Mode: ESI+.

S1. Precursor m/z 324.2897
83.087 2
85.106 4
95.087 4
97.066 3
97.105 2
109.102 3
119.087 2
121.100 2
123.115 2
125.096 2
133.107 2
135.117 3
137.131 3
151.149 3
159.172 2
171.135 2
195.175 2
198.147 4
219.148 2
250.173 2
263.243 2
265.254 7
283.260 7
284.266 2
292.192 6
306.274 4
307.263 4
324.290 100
Ion formula C20H38NO2+; adduct and structure open. This scan alone may not settle the call. RT = 8.2 min

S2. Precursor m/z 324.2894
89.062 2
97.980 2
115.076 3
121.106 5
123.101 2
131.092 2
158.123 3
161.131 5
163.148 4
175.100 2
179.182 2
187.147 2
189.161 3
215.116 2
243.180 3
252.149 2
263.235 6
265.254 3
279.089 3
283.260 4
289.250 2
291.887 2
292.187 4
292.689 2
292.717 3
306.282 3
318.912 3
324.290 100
Ion formula C20H38NO2+; adduct and structure open. RT = 8.2 min

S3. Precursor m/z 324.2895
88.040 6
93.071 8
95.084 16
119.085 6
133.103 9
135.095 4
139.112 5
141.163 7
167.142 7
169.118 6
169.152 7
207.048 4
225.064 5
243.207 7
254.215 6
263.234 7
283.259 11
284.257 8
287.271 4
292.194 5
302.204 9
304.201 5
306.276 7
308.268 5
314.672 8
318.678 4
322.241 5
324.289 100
Ion formula C20H38NO2+; adduct and structure open. RT = 8.2 min

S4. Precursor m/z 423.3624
109.101 14 C8H13+
119.087 8
121.100 11 C9H13+
123.118 12 C9H15+
133.102 14
135.116 22 C10H15+
147.116 21 C11H15+
149.130 15
152.961 9
159.115 7
161.129 12
162.136 7
163.144 7
176.149 9
177.164 17 C13H21+
189.165 18 C14H21+
191.142 8 C13H19O+
199.147 10 C15H19+
201.171 8
203.179 31 C15H23+
207.171 8
217.194 13 C16H25+
219.170 14
229.195 14 C17H25+
243.214 10
255.217 9
257.229 7
423.364 100 C30H47O+ precursor
Ion formula probably C30H47O+. RT = 8.3 min

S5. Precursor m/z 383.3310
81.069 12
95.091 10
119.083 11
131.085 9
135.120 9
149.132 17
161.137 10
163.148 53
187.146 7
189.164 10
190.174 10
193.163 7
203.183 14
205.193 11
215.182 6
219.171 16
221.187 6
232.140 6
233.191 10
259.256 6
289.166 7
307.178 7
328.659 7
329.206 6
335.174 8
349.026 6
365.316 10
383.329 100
Ion formula probably C27H43O+. RT = 8.3 min

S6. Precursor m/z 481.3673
119.086 4
121.100 4 C9H13+
159.121 3
161.132 5 C12H17+
163.148 9 C12H19+
173.131 4 C13H17+
175.147 9 C13H19+
177.165 7
189.166 9
191.178 5
201.163 6 C15H21+
203.178 10
207.172 6 C12H24NaO+
215.178 12
217.196 6 C16H25+
221.192 6
229.192 5
233.190 9 C16H25O+
247.205 9 C17H27O+
287.236 5
363.301 4
383.329 8
423.291 4
423.362 29
424.369 6
441.372 100
442.377 26
481.366 44 C30H50NaO3+ precursor
C30H50NaO3+; most likely C30H50O3 as [M+Na]+. No structure assigned. RT = 8.3 min

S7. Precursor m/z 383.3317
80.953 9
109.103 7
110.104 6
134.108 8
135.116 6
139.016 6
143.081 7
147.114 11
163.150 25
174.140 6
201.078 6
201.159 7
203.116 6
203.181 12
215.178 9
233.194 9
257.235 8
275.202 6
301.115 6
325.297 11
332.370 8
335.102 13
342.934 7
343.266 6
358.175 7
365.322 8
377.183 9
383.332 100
Ion formula C27H43O+; adduct and structure open. This scan alone may not settle the call. RT = 8.3 min

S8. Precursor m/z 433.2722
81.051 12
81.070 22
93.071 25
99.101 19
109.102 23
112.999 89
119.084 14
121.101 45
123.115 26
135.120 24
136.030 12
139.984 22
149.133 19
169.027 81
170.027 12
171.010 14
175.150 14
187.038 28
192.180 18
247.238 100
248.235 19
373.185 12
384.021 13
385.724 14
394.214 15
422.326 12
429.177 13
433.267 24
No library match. No formula scored well. Fragments with one fitting formula: 149.133 C11H17+, 121.101 C9H13+, 109.102 C8H13+, 81.070 C6H9+. RT = 8.4 min

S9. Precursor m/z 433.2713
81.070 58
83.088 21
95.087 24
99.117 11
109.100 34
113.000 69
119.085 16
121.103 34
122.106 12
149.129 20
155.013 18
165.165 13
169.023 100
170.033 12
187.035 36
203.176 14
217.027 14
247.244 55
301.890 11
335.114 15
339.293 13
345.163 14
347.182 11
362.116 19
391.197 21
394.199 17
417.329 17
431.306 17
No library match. No formula scored well. Fragments with one fitting formula: 169.023 C6H5N2O4+, 119.085 C9H11+, 99.117 C7H15+, 81.070 C6H9+. RT = 8.4 min

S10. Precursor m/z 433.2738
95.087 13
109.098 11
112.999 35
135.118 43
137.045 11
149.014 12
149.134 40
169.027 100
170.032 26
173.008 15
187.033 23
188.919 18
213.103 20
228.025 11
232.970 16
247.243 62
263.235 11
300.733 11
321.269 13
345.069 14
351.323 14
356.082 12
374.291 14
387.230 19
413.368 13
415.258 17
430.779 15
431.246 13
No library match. No formula scored well. Losses from the precursor: C2H6O to 387.230. Fragments with one fitting formula: 135.118 C10H15+. RT = 8.4 min

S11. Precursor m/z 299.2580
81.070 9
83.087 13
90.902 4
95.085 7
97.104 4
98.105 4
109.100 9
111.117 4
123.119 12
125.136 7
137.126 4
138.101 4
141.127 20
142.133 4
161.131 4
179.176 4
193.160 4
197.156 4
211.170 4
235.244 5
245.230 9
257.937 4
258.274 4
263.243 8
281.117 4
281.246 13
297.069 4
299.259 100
Ion formula C18H35O3+; adduct and structure open. RT = 8.4 min

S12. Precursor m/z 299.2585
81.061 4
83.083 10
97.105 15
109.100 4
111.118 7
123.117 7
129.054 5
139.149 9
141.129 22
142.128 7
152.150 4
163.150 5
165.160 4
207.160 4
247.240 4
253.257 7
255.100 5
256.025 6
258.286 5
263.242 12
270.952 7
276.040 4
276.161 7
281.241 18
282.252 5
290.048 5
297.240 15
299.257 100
Ion formula probably C18H35O3+. RT = 8.5 min

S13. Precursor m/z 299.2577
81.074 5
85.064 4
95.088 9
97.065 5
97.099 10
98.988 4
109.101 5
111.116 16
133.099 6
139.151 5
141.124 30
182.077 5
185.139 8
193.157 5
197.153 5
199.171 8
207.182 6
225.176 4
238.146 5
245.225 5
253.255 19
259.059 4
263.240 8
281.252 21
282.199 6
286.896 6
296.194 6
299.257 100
Ion formula C18H35O3+; adduct and structure open. RT = 8.5 min

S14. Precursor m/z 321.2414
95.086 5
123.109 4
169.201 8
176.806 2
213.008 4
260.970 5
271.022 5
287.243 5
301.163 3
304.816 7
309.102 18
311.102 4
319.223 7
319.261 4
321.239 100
Ion formula C18H34NaO3+; adduct and structure open. This ion alone may not settle the call. RT = 8.5 min

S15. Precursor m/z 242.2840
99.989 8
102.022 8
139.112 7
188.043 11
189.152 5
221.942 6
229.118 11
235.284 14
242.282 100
Ion formula C16H36N+; adduct and structure open. RT = 8.5 min

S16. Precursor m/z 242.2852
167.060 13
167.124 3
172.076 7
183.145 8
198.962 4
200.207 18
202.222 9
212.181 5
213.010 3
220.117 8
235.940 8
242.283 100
Ion formula probably C16H36N+. RT = 8.5 min

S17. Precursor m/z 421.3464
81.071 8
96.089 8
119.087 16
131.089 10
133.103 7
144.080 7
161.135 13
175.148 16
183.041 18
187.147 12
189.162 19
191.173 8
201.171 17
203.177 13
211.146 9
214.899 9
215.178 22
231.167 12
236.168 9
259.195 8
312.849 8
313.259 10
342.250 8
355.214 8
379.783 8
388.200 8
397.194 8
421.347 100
Ion formula probably C30H45O+. RT = 8.5 min

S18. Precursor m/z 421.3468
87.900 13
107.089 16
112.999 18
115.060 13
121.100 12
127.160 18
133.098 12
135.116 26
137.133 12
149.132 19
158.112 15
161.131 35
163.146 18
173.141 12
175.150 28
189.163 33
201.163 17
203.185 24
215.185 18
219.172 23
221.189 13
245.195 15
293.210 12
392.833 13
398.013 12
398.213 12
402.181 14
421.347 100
Ion formula probably C30H45O+. Much of the strong signal is not assigned to this ion. RT = 8.5 min

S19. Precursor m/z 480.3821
121.101 9 C9H13+
123.118 7
133.103 5
135.115 6
139.115 5
149.135 16
161.133 7 C12H17+
173.132 7 C13H17+
175.139 6
177.171 5
193.156 5
195.172 6 C13H23O+
205.155 5
219.175 13 C15H23O+
220.177 5
227.178 8 C17H23+
229.192 5
245.189 11 C17H25O+
246.188 7
273.223 12
288.240 5
381.312 8 C27H41O+
382.308 6 C26H40NO+
409.342 9
421.350 23
422.344 5 C29H44NO+
439.355 100 C30H47O2+
440.364 33
Ion formula probably C32H50NO2+. This ion alone may not settle the call. RT = 8.6 min

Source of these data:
Sample origin: Mus musculus
Acquired on: maXis
Preparation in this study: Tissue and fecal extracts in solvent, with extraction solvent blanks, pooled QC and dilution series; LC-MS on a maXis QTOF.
Material: cecum
Study: CalTech murine model autism study
Accession: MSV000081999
